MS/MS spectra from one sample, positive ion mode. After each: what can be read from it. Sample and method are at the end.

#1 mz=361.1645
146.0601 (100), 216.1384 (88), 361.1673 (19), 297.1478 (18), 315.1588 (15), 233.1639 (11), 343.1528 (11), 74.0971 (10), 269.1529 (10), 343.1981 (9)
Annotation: Likely formula C20H24O6 ([M+H]+, ion C20H25O6+). Some main peaks are unassigned, so the spectrum may be mixed. Observed at 342 s.

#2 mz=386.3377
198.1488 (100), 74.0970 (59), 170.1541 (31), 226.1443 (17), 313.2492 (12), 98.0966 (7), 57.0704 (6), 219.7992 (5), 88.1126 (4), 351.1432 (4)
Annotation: Formula candidates: C21H44N3O3+ (score 0.59, explains 71%). Top candidate: [M+H]+ of C21H43N3O3. Under C21H44N3O3+: fragment formulas: 313.2492 C17H33N2O3+, 198.1488 C11H20NO2+, 170.1541 C10H20NO+, 98.0966 C6H12N+, 88.1126 C5H14N+, 74.0970 C4H12N+, 57.0704 C4H9+. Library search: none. Observed at 342 s.

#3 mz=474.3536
210.1487 (100, C12H20NO2+), 100.1124 (35, C6H14N+), 369.2381 (31), 242.1749 (29, C13H24NO3+), 74.0970 (25, C4H12N+), 182.1540 (23, C11H20NO+), 337.2120 (18), 401.2647 (17, C20H37N2O6+), 228.1592 (14, C12H22NO3+), 259.2014 (13, C13H27N2O3+)
Annotation: Best ion formula, uncertain: C24H48N3O6+. This scan alone may not settle the call. (p = 0.69). Observed at 343 s.

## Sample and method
Source given for the study: environmental samples
Acquired on: Q Exactive
Study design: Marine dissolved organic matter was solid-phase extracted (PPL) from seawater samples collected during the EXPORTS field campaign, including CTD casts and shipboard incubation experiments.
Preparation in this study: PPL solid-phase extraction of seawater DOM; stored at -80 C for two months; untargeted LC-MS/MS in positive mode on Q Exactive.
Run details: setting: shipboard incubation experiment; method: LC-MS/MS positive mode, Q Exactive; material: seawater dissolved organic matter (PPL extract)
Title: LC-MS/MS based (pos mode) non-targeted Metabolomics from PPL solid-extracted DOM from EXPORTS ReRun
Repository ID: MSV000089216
